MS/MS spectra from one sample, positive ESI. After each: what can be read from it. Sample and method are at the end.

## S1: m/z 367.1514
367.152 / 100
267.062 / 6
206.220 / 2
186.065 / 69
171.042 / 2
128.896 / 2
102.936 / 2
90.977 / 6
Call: Likely formula C20H24O5 ([M+Na]+, ion C20H24NaO5+). Another ion of the same compound would help confirm this. Confidence 0.72. Observed at 8.7 min.
Fragment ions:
- m/z 186.065 C10H11NaO2+•
- m/z 367.152 C20H24NaO5+ (precursor)

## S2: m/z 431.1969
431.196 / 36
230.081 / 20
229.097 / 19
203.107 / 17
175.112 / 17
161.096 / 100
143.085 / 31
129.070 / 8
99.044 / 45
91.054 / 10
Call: Candidate ion formulas, none certain: C26H27N2O4+ 0.70. The first would be C26H26N2O4 as [M+H]+. Assuming C26H27N2O4+: assigned ions: 230.081 C13H12NO3+, 229.097 C13H13N2O2+, 203.107 C13H15O2+, 175.112 C12H15O+, 161.096 C11H13O+, 143.085 C11H11+, 129.070 C10H9+, 99.044 C5H7O2+, 91.054 C7H7+. Observed at 7.4 min.

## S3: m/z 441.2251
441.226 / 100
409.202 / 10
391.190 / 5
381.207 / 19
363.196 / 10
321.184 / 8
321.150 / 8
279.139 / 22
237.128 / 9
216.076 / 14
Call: Likely formula C24H34O6 ([M+Na]+, ion C24H34NaO6+). Likely class: Steroids and steroid derivatives. Confidence 0.71. Observed at 10.6 min.
Fragment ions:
- m/z 216.076 C11H13NaO3+•
- m/z 237.128 C17H17O+
- m/z 321.150 C21H21O3+ (loss of C3H13NaO3)
- m/z 321.184 C22H25O2+ (loss of C2H9NaO4)
- m/z 363.196 C24H27O3+ (loss of H7NaO3)
- m/z 381.207 C24H29O4+ (loss of H5NaO2)
- m/z 441.226 C24H34NaO6+ (precursor)
Ranked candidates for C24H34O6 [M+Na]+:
- Mexrenoic acid, COC(=O)C1CC2=CC(=O)CCC2(C)C2CCC3(C)C(CCC3(O)CCC(=O)O)C12, p=0.32
- not listed, p=0.68

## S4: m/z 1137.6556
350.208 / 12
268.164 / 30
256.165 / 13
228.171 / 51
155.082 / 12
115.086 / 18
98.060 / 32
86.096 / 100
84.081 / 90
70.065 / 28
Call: Tentatively CCC(C)C1NC(=O)C(CCC(N)=O)N(C)C(=O)C(C(C)C)N(C)C(=O)CNC(=O)C2CCCN2C(=O)C(Cc2ccccc2)NC(=O)C(C(C)CC)OC(=O)C(CCC(=O)O)N(C)C(=O)C(C(C)C)NC(=O)C2CCCCN2C1=O or a related isomer (C57H88N10O14, [M+H]+). Confidence 0.62. Observed at 9.2 min.
Fragment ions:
- m/z 70.065 C4H8N+
- m/z 84.081 C5H10N+
- m/z 86.096 C5H12N+
- m/z 98.060 C5H8NO+
- m/z 115.086 C5H11N2O+
- m/z 155.082 C7H11N2O2+
- m/z 228.171 C11H22N3O2+
- m/z 256.165 C12H22N3O3+
- m/z 268.164 C11H20N6O2+•
Ranked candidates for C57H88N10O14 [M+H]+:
- CCC(C)C1NC(=O)C(CCC(N)=O)N(C)C(=O)C(C(C)C)N(C)C(=O)CNC(=O)C2CCCN2C(=O)C(Cc2ccccc2)NC(=O)C(C(C)CC)OC(=O)C(CCC(=O)O)N(C)C(=O)C(C(C)C)NC(=O)C2CCCCN2C1=O, p=0.62
- not listed, p=0.38

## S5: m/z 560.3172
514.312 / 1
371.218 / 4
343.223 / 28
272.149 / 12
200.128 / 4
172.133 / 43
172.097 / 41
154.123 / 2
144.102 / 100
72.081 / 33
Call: Tentatively CC(OC(=O)C(NC(=O)C(OC(=O)C(NC(=O)C(C)OC(=O)C(N)C(C)C)C(C)C)C(C)C)C(C)C)C(=O)O or a related isomer (C26H45N3O10, [M+H]+). Confidence 0.51. Observed at 6.8 min.
Fragment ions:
- m/z 72.081 C4H10N+
- m/z 144.102 C7H14NO2+
- m/z 172.097 C8H14NO3+
- m/z 172.133 C9H18NO2+
- m/z 272.149 C13H22NO5+
- m/z 343.223 C17H31N2O5+
- m/z 371.218 C18H31N2O6+ (loss of C8H15NO4)
Ranked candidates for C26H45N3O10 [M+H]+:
- CC(O)C(=O)NC(C(=O)OC(C(=O)NC(C(=O)OC(C)C(=O)NC(C(=O)O)C(C)C)C(C)C)C(C)C)C(C)C, p=0.18
- CC(OC(=O)C(NC(=O)C(OC(=O)C(NC(=O)C(C)OC(=O)C(N)C(C)C)C(C)C)C(C)C)C(C)C)C(=O)O, p=0.05
- not listed, p=0.77

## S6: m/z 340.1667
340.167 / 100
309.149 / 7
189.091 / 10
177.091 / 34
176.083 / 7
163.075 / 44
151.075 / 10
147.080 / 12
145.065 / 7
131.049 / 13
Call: Candidate ion formulas, none certain: C19H22N3O3+ 0.11. Observed at 10.4 min.

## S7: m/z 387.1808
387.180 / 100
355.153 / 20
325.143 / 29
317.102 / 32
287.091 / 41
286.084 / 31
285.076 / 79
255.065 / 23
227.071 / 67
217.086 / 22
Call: Tentatively (+)Gomisin-M2, COc1cc2c(c(OC)c1OC)-c1c(cc3c(c1O)OCO3)CC(C)C(C)C2 or a related isomer (C22H26O6, [M+H]+). Confidence 0.52. Observed at 12.0 min.
Fragment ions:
- m/z 217.086 C13H13O3+ (loss of C9H14O3)
- m/z 227.071 C14H11O3+ (loss of C8H16O3)
- m/z 255.065 C15H11O4+ (loss of C7H16O2)
- m/z 285.076 C16H13O5+ (loss of C6H14O)
- m/z 286.084 C16H14O5+•
- m/z 287.091 C16H15O5+ (loss of C6H12O)
- m/z 317.102 C17H17O6+ (loss of C5H10)
- m/z 325.143 C20H21O4+ (loss of C2H6O2)
- m/z 355.153 C21H23O5+ (loss of CH4O)
- m/z 387.180 C22H27O6+ (precursor)
Ranked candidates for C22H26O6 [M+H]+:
- Gomisin L2, COc1c(O)cc2c(c1OC)-c1c(cc3c(c1OC)OCO3)CC(C)C(C)C2, p=0.18
- (+)Gomisin-M2, COc1cc2c(c(OC)c1OC)-c1c(cc3c(c1O)OCO3)CC(C)C(C)C2, p=0.10
- Schisanhenol B, COc1cc2c(c(O)c1OC)-c1c(cc3c(c1OC)OCO3)CC(C)C(C)C2, p=0.08
- not listed, p=0.64

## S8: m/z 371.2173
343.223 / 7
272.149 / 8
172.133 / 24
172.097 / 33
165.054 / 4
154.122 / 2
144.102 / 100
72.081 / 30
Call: Ion formula C18H31N2O6+; adduct and structure open. Confidence 0.94. Observed at 6.9 min.
Fragment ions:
- m/z 72.081 C4H10N+
- m/z 144.102 C7H14NO2+
- m/z 172.097 C8H14NO3+ (loss of C10H17NO3)
- m/z 172.133 C9H18NO2+ (loss of C9H13NO4)
- m/z 272.149 C13H22NO5+ (loss of C5H9NO)
- m/z 343.223 C17H31N2O5+ (loss of CO)
Ranked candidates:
- CC(O)C(=O)NC(C(=O)OC(C(=O)NC(C(=O)O)C(C)C)C(C)C)C(C)C as [M+H-H2O]+, p=0.30
- CC1OC(=O)C(C(C)C)NC(=O)C(C(C)C)OC(=O)C(C(C)C)NC1=O as [M+H]+ (in silico), p=0.06
- not listed, p=0.64

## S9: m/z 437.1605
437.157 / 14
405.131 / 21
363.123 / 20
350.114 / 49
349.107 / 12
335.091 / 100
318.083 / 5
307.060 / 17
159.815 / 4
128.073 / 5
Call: Candidate ion formulas, none certain: C25H25O7+ 0.31. Observed at 11.9 min.

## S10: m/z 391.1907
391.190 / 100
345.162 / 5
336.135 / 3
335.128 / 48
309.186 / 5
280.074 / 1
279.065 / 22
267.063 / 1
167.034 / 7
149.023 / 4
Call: Tentatively Erysubin F, CC(C)=CCc1cc(-c2coc3c(CC=C(C)C)c(O)ccc3c2=O)ccc1O or a related isomer (C25H26O4, [M+H]+). Confidence 0.69. Observed at 11.7 min.
Fragment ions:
- m/z 149.023 C8H5O3+
- m/z 167.034 C8H7O4+
- m/z 279.065 C17H11O4+ (loss of C8H16)
- m/z 309.186 C21H25O2+ (loss of C4H2O2)
- m/z 335.128 C21H19O4+ (loss of C4H8)
- m/z 391.190 C25H27O4+ (precursor)

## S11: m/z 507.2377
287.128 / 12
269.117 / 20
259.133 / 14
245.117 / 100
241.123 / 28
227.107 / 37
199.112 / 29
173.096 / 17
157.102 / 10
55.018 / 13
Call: Tentative composition C30H35O7+. Confidence 0.80. Observed at 8.0 min.
Fragment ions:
- m/z 55.018 C3H3O+
- m/z 157.102 C12H13+
- m/z 173.096 C12H13O+
- m/z 199.112 C14H15O+
- m/z 227.107 C15H15O2+
- m/z 241.123 C16H17O2+
- m/z 245.117 C15H17O3+
- m/z 259.133 C16H19O3+
- m/z 269.117 C17H17O3+
- m/z 287.128 C17H19O4+

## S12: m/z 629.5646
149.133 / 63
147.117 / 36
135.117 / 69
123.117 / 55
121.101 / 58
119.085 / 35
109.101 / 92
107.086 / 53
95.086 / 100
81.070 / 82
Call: Candidate ion formulas, none certain: C45H73O+ 0.81. The first would be C45H72O as [M+H]+. Assuming C45H73O+: peaks explained: 149.133 C11H17+, 147.117 C11H15+, 135.117 C10H15+, 123.117 C9H15+, 121.101 C9H13+, 119.085 C9H11+, 109.101 C8H13+, 107.086 C8H11+, 95.086 C7H11+, 81.070 C6H9+. Observed at 6.7 min.

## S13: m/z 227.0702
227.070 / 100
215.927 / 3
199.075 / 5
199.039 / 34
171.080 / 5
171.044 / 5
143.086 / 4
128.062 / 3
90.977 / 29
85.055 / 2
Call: Likely formula C14H10O3 ([M+H]+, ion C14H11O3+). Confidence 0.74. Observed at 8.5 min.
Fragment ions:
- m/z 143.086 C11H11+ (loss of C3O3)
- m/z 171.044 C11H7O2+ (loss of C3H4O)
- m/z 171.080 C12H11O+ (loss of C2O2)
- m/z 199.039 C12H7O3+ (loss of C2H4)
- m/z 199.075 C13H11O2+ (loss of CO)
- m/z 227.070 C14H11O3+ (precursor)

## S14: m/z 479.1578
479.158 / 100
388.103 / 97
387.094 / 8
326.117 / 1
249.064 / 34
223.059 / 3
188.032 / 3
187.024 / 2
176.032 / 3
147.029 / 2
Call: Likely formula C27H24N2O5 ([M+Na]+, ion C27H24N2NaO5+). Confidence 0.87. Observed at 6.9 min.
Fragment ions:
- m/z 249.064 C13H10N2NaO2+
- m/z 387.094 C20H16N2NaO5+ (loss of C7H8)
- m/z 388.103 C20H17N2NaO5+•
- m/z 479.158 C27H24N2NaO5+ (precursor)

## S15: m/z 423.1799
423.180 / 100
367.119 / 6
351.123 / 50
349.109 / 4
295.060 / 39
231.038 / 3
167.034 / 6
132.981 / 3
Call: Likely formula C25H26O6 ([M+H]+, ion C25H27O6+). Confidence 0.83. Observed at 8.1 min.
Fragment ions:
- m/z 167.034 C8H7O4+
- m/z 295.060 C17H11O5+ (loss of C8H16O)
- m/z 351.123 C21H19O5+ (loss of C4H8O)
- m/z 367.119 C21H19O6+ (loss of C4H8)
- m/z 423.180 C25H27O6+ (precursor)

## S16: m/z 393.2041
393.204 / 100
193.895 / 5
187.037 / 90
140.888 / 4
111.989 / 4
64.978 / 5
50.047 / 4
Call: Tentative composition C23H30NaO4+. Confidence 0.50. Observed at 12.5 min.
Fragment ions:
- m/z 187.037 C9H8NaO3+
- m/z 393.204 C23H30NaO4+ (precursor)

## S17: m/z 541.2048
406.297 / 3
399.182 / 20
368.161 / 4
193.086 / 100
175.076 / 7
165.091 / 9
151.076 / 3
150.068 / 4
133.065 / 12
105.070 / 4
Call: Tentative composition C27H34NaO10+. Confidence 0.76. Observed at 10.9 min.
Fragment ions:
- m/z 105.070 C8H9+
- m/z 133.065 C9H9O+
- m/z 165.091 C10H13O2+
- m/z 175.076 C11H11O2+
- m/z 193.086 C11H13O3+
Ranked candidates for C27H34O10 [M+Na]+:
- C=CCc1cc(OC)c(OC(COC(C)=O)C(OC(C)=O)c2cc(OC)c(OC)c(OC)c2)c(OC)c1 (in silico), p=0.07
- CC=Cc1cc(OC)c(OC(COC(C)=O)C(OC(C)=O)c2cc(OC)c(OC)c(OC)c2)c(OC)c1 (in silico), p=0.04
- not listed, p=0.89

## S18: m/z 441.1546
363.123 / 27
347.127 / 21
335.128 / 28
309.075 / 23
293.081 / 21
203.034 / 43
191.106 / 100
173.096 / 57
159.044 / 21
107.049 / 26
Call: Probably not a sample metabolite as such: calcium adduct ion, CaC16H30N2O8Na+. Confidence 0.59. Observed at 6.0 min.

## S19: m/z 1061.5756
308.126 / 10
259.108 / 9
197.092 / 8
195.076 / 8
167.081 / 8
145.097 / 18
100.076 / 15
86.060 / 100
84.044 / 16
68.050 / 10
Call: Tentatively Pneumocandin A0, CCC(C)CC(C)CCCCCCCCC(=O)NC1CC(O)C(O)NC(=O)C2C(O)C(C)CN2C(=O)C(C(O)CC(N)=O)NC(=O)C(C(O)C(O)c2ccc(O)cc2)NC(=O)C2CC(O)CN2C(=O)C(C(C)O)NC1=O or a related isomer (C51H82N8O17, [M+H-H2O]+). Likely class: Carboxylic acids and derivatives. Confidence 0.64. Observed at 9.5 min.
Fragment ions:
- m/z 68.050 C4H6N+
- m/z 84.044 C4H6NO+
- m/z 86.060 C4H8NO+
- m/z 100.076 C5H10NO+
- m/z 145.097 C6H13N2O2+
- m/z 167.081 C8H11N2O2+
- m/z 195.076 C9H11N2O3+
- m/z 197.092 C9H13N2O3+
- m/z 259.108 C14H15N2O3+
- m/z 308.126 C15H14N7O+
Ranked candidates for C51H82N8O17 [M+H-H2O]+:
- Pneumocandin A0, CCC(C)CC(C)CCCCCCCCC(=O)NC1CC(O)C(O)NC(=O)C2C(O)C(C)CN2C(=O)C(C(O)CC(N)=O)NC(=O)C(C(O)C(O)c2ccc(O)cc2)NC(=O)C2CC(O)CN2C(=O)C(C(C)O)NC1=O, p=0.64
- aculeacin A, CCCCCCCCCCCCCCCC(=O)NC1CC(O)C(O)NC(=O)C2C(O)C(C)CN2C(=O)C(C(O)CC(N)=O)NC(=O)C(C(O)C(O)c2ccc(O)cc2)NC(=O)C2CC(O)CN2C(=O)C(C(C)O)NC1=O, p=0.05
- not listed, p=0.31

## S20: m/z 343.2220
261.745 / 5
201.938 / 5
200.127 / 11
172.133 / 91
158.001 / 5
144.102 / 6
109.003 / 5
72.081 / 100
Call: Tentative composition C17H31N2O5+. Possibly formed in the source. Confidence 0.72. Observed at 6.7 min.
Fragment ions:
- m/z 72.081 C4H10N+
- m/z 109.003 C4HN2O2+
- m/z 144.102 C7H14NO2+ (loss of C10H17NO3)
- m/z 172.133 C9H18NO2+ (loss of C8H13NO3)
- m/z 200.127 C10H18NO3+ (loss of C7H13NO2)

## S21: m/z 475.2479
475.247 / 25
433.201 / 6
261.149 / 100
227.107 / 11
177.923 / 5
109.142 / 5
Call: Candidate ion formulas, none certain: C30H35O5+ 0.60. The first would be C30H34O5 as [M+H]+. Assuming C30H35O5+: assigned ions: 433.201 C27H29O5+, 261.149 C16H21O3+, 227.107 C15H15O2+. Observed at 8.3 min.

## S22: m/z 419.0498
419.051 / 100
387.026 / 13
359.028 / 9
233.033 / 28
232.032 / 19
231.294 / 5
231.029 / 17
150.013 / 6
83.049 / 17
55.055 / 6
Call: Candidate ion formulas, none certain: C13H15N4O10S+ 0.17. Losses from the precursor: C2H4O2 to 359.028. By mass alone: 83.049 C5H7O+, 55.055 C4H7+. Observed at 8.5 min.

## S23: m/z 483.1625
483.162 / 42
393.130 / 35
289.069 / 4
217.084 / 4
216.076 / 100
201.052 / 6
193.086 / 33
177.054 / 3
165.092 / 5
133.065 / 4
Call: Likely formula C24H28O9 ([M+Na]+, ion C24H28NaO9+). Confidence 0.82. Observed at 10.2 min.
Fragment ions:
- m/z 133.065 C9H9O+
- m/z 165.092 C10H13O2+
- m/z 193.086 C11H13O3+
- m/z 201.052 C10H10NaO3+
- m/z 216.076 C11H13NaO3+•
- m/z 393.130 C21H22NaO6+ (loss of C3H6O3)
- m/z 483.162 C24H28NaO9+ (precursor)

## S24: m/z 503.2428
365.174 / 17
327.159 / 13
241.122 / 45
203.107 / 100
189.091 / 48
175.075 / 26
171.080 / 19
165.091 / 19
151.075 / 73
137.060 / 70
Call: Tentative composition C31H35O6+. Confidence 0.59. Observed at 10.3 min.
Fragment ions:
- m/z 137.060 C8H9O2+
- m/z 151.075 C9H11O2+
- m/z 165.091 C10H13O2+
- m/z 171.080 C12H11O+
- m/z 175.075 C11H11O2+
- m/z 189.091 C12H13O2+
- m/z 203.107 C13H15O2+
- m/z 241.122 C16H17O2+
- m/z 327.159 C20H23O4+ (loss of C11H12O2)
- m/z 365.174 C23H25O4+ (loss of C8H10O2)

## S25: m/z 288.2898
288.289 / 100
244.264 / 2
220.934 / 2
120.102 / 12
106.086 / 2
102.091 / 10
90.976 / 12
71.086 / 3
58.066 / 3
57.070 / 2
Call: Likely formula C17H38NO2 ([M]+, ion C17H38NO2+). Confidence 0.82. Observed at 8.0 min.
Fragment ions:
- m/z 57.070 C4H9+
- m/z 58.066 C3H8N+
- m/z 71.086 C5H11+
- m/z 102.091 C5H12NO+ (loss of C12H26O)
- m/z 106.086 C4H12NO2+ (loss of C13H26)
- m/z 120.102 C5H14NO2+ (loss of C12H24)
- m/z 244.264 C15H34NO+ (loss of C2H4O)
- m/z 288.289 C17H38NO2+ (precursor)
Ranked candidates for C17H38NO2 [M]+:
- dodecyl-bis(2-hydroxyethyl)-methylazanium, CCCCCCCCCCCC[N+](C)(CCO)CCO, p=0.50
- 2,3-dihydroxypropyl-dodecyl-dimethylazanium, CCCCCCCCCCCC[N+](C)(C)CC(O)CO, p=0.06
- not listed, p=0.44

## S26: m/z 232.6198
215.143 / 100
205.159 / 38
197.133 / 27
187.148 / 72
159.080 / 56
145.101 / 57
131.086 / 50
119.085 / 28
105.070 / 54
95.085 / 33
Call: No confident match or formula. Observed at 7.7 min.

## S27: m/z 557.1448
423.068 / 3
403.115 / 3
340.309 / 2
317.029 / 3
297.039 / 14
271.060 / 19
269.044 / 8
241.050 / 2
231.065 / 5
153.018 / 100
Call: [M+H]+ of C31H24O10; best candidate, uncertain: COc1ccc(C2CC(=O)c3c(O)cc(O)c(C4C(=O)c5c(O)cc(O)cc5OC4c4ccc(O)cc4)c3O2)cc1. Confidence 0.70. Observed at 6.2 min.
Fragment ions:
- m/z 153.018 C7H5O4+
- m/z 231.065 C13H11O4+
- m/z 269.044 C15H9O5+
- m/z 271.060 C15H11O5+
- m/z 297.039 C16H9O6+
Ranked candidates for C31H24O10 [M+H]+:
- COc1ccc(C2CC(=O)c3c(O)cc(O)c(C4C(=O)c5c(O)cc(O)cc5OC4c4ccc(O)cc4)c3O2)cc1, p=0.70
- Sikokianin C, COc1ccc(C2Oc3cc(O)cc(O)c3C(=O)C2C2C(=O)c3c(O)cc(O)cc3OC2c2ccc(O)cc2)cc1, p=0.06
- not listed, p=0.24

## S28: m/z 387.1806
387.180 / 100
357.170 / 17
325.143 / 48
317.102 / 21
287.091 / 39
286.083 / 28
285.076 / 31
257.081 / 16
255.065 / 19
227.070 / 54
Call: Tentatively (+)Gomisin-M2, COc1cc2c(c(OC)c1OC)-c1c(cc3c(c1O)OCO3)CC(C)C(C)C2 or a related isomer (C22H26O6, [M+H]+). Confidence 0.52. Observed at 12.6 min.
Fragment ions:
- m/z 227.070 C14H11O3+ (loss of C8H16O3)
- m/z 255.065 C15H11O4+ (loss of C7H16O2)
- m/z 257.081 C15H13O4+ (loss of C7H14O2)
- m/z 285.076 C16H13O5+ (loss of C6H14O)
- m/z 286.083 C16H14O5+•
- m/z 287.091 C16H15O5+ (loss of C6H12O)
- m/z 317.102 C17H17O6+ (loss of C5H10)
- m/z 325.143 C20H21O4+ (loss of C2H6O2)
- m/z 357.170 C21H25O5+ (loss of CH2O)
- m/z 387.180 C22H27O6+ (precursor)
Ranked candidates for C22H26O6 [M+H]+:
- Gomisin L2, COc1c(O)cc2c(c1OC)-c1c(cc3c(c1OC)OCO3)CC(C)C(C)C2, p=0.18
- (+)Gomisin-M2, COc1cc2c(c(OC)c1OC)-c1c(cc3c(c1O)OCO3)CC(C)C(C)C2, p=0.10
- Schisanhenol B, COc1cc2c(c(O)c1OC)-c1c(cc3c(c1OC)OCO3)CC(C)C(C)C2, p=0.08
- not listed, p=0.64

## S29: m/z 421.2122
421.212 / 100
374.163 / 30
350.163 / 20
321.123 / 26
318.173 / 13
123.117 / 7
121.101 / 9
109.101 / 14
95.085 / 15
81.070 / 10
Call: Tentative composition C25H29N2O4+. Confidence 0.52. Observed at 12.2 min.
Fragment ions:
- m/z 81.070 C6H9+
- m/z 95.085 C7H11+
- m/z 109.101 C8H13+
- m/z 121.101 C9H13+
- m/z 123.117 C9H15+
- m/z 318.173 C21H22N2O+•
- m/z 321.123 C19H17N2O3+ (loss of C6H12O)
- m/z 350.163 C21H22N2O3+•
- m/z 374.163 C23H22N2O3+•
- m/z 421.212 C25H29N2O4+ (precursor)

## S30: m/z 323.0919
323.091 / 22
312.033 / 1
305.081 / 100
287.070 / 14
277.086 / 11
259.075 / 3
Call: Likely Tetrangomycin, CC1(O)CC(=O)c2c(ccc3c2C(=O)c2cccc(O)c2C3=O)C1 or a close isomer (C19H14O5, [M+H]+). Likely class: Angucyclines. Confidence 0.72. Observed at 6.2 min.
Fragment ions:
- m/z 277.086 C18H13O3+ (loss of CH2O2)
- m/z 287.070 C19H11O3+ (loss of 2 H2O)
- m/z 305.081 C19H13O4+ (loss of H2O)
- m/z 323.091 C19H15O5+ (precursor)
Ranked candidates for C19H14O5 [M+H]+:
- 1-acetyl-4-hydroxy-2-(2-oxopropyl)anthracene-9,10-dione, CC(=O)Cc1cc(O)c2c(c1C(C)=O)C(=O)c1ccccc1C2=O, p=0.17
- Tetrangomycin, CC1(O)CC(=O)c2c(ccc3c2C(=O)c2cccc(O)c2C3=O)C1, p=0.16
- CC1(O)CCc2c(ccc3c2C(=O)c2cccc(O)c2C3=O)C1=O, p=0.12
- O=C1c2ccc3c(c2C(=O)c2cccc(O)c21)C(=O)CC(CO)C3, p=0.05
- not listed, p=0.50

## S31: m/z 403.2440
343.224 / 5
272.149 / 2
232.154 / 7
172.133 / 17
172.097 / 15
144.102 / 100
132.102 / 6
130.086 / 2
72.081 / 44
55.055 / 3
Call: Tentative composition C19H35N2O7+. Confidence 0.60. Observed at 6.0 min.
Fragment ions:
- m/z 72.081 C4H10N+
- m/z 132.102 C6H14NO2+
- m/z 144.102 C7H14NO2+
- m/z 172.097 C8H14NO3+
- m/z 172.133 C9H18NO2+
- m/z 232.154 C11H22NO4+ (loss of C8H13NO3)

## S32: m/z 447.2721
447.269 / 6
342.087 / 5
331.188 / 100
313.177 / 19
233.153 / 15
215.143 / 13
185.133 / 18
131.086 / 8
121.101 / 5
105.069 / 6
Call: Tentative composition C24H40NaO6+. Confidence 0.72. Observed at 11.6 min.
Fragment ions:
- m/z 105.069 C8H9+
- m/z 121.101 C9H13+
- m/z 131.086 C10H11+
- m/z 185.133 C14H17+
- m/z 215.143 C15H19O+
- m/z 233.153 C15H21O2+
- m/z 313.177 C18H26NaO3+ (loss of C6H14O3)
- m/z 331.188 C18H28NaO4+ (loss of C6H12O2)
- m/z 447.269 C24H40NaO6+ (precursor)

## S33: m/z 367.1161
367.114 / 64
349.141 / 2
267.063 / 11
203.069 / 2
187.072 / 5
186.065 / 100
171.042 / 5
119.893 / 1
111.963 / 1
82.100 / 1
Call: Candidate ion formulas, none certain: C14H24O9P+ 0.13. Observed at 8.7 min.

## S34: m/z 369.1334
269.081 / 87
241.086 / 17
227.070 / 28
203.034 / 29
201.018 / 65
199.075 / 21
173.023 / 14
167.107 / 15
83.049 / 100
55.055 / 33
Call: Likely CC=C(C)C(=O)OC(COc1c2occc2cc2ccc(=O)oc12)C(C)(C)O or a close isomer (C21H22O7, [M+H-H2O]+). Confidence 0.74. Observed at 7.9 min.
Fragment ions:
- m/z 55.055 C4H7+
- m/z 83.049 C5H7O+
- m/z 167.107 C10H15O2+
- m/z 199.075 C13H11O2+ (loss of C8H10O4)
- m/z 203.034 C11H7O4+ (loss of C10H14O2)
- m/z 227.070 C14H11O3+ (loss of C7H10O3)
- m/z 241.086 C15H13O3+ (loss of C6H8O3)
- m/z 269.081 C16H13O4+ (loss of C5H8O2)

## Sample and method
Mass spectrometer: Q Exactive
Preparation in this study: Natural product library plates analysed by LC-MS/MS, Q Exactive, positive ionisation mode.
Run details: method: Q Exactive, positive mode; material: natural product library plate
Title: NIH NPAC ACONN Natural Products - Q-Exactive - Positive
